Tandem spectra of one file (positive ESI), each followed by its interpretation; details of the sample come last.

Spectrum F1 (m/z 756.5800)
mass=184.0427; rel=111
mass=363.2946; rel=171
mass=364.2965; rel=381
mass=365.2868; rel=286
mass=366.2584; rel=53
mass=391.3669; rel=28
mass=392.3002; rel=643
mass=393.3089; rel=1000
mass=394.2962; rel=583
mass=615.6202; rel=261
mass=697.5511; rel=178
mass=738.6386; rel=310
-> No formula scored well. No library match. Retention time: 3066 s.

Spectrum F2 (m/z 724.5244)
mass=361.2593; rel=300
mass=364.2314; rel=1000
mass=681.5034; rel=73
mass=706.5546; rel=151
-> Best ion formula, uncertain: C41H75NO7P+. This scan alone may not settle the call. Retention time: 2963 s.

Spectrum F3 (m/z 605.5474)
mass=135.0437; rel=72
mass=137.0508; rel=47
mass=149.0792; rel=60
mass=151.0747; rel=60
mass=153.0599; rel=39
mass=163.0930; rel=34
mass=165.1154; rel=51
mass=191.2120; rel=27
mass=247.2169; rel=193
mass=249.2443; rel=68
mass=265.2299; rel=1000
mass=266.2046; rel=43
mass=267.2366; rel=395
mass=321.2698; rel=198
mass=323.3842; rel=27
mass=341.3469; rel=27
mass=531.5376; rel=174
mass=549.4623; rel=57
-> The ion is C39H73O4+. This scan alone may not settle the call. Retention time: 3061 s.

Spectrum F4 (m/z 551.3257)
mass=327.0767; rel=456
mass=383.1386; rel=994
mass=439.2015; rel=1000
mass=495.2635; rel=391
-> Neutral losses: C4H8 to 495.2635. Fragment formulas: 495.2635 C30H40O4P+, 439.2015 C26H32O4P+, 383.1386 C22H24O4P+, 327.0767 C18H16O4P+. Tentatively bis(2,4-ditert-butylphenyl) phenyl phosphate, CC(C)(C)c1ccc(OP(=O)(Oc2ccccc2)Oc2ccc(C(C)(C)C)cc2C(C)(C)C)c(C(C)(C)C)c1 or a related isomer (C34H47O4P, [M+H]+). Retention time: 2897 s.
Chance of each structure for C34H47O4P [M+H]+: bis(2,4-ditert-butylphenyl) phenyl phosphate, CC(C)(C)c1ccc(OP(=O)(Oc2ccccc2)Oc2ccc(C(C)(C)C)cc2C(C)(C)C)c(C(C)(C)C)c1 34%; other 66%

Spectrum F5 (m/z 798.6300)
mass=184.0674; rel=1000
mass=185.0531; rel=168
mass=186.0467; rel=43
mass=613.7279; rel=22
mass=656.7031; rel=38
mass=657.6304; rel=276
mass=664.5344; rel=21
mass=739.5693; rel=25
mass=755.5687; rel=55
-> Best ion formula, uncertain: C46H89NO7P+. This scan alone may not settle the call. Some main peaks are unassigned, so the spectrum may be mixed. Retention time: 2962 s.

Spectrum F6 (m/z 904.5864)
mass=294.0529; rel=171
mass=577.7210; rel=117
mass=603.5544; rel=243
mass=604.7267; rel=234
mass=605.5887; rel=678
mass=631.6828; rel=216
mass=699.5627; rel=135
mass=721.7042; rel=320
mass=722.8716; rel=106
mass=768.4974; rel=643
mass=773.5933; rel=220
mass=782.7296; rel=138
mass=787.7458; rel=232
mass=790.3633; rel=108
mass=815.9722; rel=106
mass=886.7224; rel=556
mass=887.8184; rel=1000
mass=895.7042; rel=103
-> Peaks explained: 768.4974 C38H75NO12P+, 699.5627 C41H80O6P+, 603.5544 C36H75O6+. Best ion formula, uncertain: C47H87NO13P+. Some main peaks are unassigned, so the spectrum may be mixed. Retention time: 3064 s.

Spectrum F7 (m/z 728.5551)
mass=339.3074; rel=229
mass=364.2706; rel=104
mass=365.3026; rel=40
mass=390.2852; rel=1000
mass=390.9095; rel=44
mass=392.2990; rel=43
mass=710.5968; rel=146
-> Best ion formula, uncertain: C41H79NO7P+. Retention time: 2945 s.

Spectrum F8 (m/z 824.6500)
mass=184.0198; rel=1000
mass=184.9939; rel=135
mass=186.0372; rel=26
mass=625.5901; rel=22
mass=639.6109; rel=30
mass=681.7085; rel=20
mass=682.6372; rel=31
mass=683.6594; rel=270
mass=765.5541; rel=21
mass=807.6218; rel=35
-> Best ion formula, uncertain: C48H91NO7P+. This scan alone may not settle the call. Some main peaks are unassigned, so the spectrum may be mixed. Retention time: 3030 s.

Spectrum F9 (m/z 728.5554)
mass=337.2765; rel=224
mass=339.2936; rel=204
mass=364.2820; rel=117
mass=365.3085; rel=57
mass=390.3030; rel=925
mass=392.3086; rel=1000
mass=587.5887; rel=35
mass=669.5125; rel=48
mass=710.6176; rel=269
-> The ion is C41H79NO7P+. Retention time: 3075 s.

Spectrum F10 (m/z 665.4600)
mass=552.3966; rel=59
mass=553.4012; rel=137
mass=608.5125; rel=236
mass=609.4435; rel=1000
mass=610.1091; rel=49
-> Best ion formula, uncertain: C42H64O4P+. The selected precursor is its M+2 isotope peak. Retention time: 2947 s.

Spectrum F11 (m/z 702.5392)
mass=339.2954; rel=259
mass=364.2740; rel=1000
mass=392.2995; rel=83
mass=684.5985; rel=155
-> Best ion formula, uncertain: C39H77NO7P+. Retention time: 2932 s.

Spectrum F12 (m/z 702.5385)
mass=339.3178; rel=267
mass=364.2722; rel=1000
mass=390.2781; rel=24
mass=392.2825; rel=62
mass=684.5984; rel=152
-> Best ion formula, uncertain: C39H77NO7P+. This scan alone may not settle the call. Retention time: 2994 s.

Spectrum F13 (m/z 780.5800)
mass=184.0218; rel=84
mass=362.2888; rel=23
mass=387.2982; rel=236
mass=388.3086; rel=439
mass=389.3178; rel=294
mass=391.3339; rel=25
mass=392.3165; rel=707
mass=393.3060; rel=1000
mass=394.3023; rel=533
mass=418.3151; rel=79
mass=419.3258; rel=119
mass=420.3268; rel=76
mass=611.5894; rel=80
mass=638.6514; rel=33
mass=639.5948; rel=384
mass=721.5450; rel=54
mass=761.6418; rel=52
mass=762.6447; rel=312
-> Best ion formula, uncertain: C45H81NO7P+. The selected precursor is its M+2 isotope peak. Retention time: 2942 s.

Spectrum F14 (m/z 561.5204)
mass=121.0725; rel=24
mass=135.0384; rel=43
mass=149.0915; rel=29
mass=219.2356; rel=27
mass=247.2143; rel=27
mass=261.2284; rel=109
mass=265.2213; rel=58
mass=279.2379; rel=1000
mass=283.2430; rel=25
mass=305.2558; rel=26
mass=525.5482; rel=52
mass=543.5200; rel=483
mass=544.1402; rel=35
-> Best ion formula, uncertain: C37H69O3+. This scan alone may not settle the call. Some main peaks are unassigned, so the spectrum may be mixed. Retention time: 2902 s.

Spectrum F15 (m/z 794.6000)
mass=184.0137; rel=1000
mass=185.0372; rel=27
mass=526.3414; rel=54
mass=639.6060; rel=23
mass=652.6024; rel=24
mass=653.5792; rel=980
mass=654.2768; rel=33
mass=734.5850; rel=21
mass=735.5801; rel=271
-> Best ion formula, uncertain: C46H85NO7P+. This scan alone may not settle the call. Retention time: 2971 s.

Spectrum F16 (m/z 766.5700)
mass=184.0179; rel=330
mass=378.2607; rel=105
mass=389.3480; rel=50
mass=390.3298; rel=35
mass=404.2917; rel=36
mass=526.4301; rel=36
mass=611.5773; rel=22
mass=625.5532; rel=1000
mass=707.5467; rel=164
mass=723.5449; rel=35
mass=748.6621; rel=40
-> Neutral losses: C2H8NO4P to 625.5532. Best ion formula, uncertain: C44H81NO7P+. This scan alone may not settle the call. Retention time: 2905 s.

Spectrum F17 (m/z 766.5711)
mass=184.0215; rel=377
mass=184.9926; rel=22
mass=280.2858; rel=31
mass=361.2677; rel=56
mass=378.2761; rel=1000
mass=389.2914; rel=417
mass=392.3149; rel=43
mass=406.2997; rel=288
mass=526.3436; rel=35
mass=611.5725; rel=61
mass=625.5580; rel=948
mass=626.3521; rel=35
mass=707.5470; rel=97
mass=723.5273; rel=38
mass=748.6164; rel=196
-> Fragment formulas: 611.5725 C42H75O2+, 392.3149 C24H42NO3+. Best ion formula, uncertain: C44H81NO7P+. Retention time: 3001 s.

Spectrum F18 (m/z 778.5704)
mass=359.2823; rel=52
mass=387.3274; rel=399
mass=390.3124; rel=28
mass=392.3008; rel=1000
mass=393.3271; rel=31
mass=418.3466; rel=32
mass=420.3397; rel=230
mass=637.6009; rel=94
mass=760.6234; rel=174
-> The ion is C45H81NO7P+. This scan alone may not settle the call. Retention time: 3074 s.

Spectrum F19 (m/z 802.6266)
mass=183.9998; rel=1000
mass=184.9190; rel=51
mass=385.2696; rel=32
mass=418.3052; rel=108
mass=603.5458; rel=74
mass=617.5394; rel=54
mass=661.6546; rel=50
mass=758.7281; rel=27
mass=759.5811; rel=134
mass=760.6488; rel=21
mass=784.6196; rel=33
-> Fragments: 418.3052 C22H45NO4P+, 183.9998 C3H7NO6P+. Best ion formula, uncertain: C45H89NO8P+. Retention time: 3069 s.

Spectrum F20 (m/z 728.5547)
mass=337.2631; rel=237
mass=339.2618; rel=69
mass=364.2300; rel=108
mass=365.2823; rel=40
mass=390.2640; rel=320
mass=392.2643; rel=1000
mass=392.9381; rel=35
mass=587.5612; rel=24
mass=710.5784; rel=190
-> Best ion formula, uncertain: C41H79NO7P+. This scan alone may not settle the call. Retention time: 3013 s.

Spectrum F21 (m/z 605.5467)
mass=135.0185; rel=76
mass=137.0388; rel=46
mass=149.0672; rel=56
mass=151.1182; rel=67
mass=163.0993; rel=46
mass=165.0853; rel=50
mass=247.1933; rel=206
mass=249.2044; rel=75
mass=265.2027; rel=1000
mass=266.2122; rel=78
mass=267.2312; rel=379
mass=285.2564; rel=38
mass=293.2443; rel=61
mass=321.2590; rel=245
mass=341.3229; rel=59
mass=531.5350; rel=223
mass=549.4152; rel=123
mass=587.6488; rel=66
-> The ion is C39H73O4+. This scan alone may not settle the call. Retention time: 3002 s.

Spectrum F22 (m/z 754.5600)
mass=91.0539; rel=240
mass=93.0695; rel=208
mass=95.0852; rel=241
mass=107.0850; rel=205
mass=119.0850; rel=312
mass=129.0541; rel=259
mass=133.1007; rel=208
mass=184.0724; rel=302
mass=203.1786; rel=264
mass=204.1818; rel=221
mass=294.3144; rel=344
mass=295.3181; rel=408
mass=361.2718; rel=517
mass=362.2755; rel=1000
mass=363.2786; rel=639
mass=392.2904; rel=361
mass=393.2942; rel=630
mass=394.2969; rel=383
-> Fragments with one fitting formula: 129.0541 C6H9O3+, 119.0850 C9H11+, 95.0852 C7H11+. No formula scored well. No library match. Retention time: 2923 s.

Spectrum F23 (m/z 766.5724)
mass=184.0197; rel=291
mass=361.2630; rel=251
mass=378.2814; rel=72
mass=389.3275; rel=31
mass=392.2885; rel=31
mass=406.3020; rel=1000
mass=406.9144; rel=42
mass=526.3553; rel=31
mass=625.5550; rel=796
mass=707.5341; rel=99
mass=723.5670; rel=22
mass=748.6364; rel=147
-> Neutral losses: C2H8NO4P to 625.5550. Best ion formula, uncertain: C44H81NO7P+. This scan alone may not settle the call. Retention time: 3086 s.

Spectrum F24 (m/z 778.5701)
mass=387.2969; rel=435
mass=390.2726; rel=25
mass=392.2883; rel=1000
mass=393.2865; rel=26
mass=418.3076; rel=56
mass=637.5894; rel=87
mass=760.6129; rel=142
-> The ion is C45H81NO7P+. Retention time: 3012 s.

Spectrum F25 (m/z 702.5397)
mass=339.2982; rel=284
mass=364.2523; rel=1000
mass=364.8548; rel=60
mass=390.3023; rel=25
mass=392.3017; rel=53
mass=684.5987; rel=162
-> The ion is C39H77NO7P+. Class: Glycerophospholipids. This scan alone may not settle the call. Retention time: 3057 s.

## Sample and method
Source: Homo sapiens
MS platform: LTQ Orbitrap Velos
Preparation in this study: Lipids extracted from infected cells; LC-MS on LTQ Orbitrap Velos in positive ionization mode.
Sample metadata: dose: MOI 5; method: lipidomics, positive ionization, LTQ Orbitrap Velos; strain: 2B4; material: cells; time: 36 h post-infection; treatment: icSARS-CoV delta ORF6 mutant infection
Dataset: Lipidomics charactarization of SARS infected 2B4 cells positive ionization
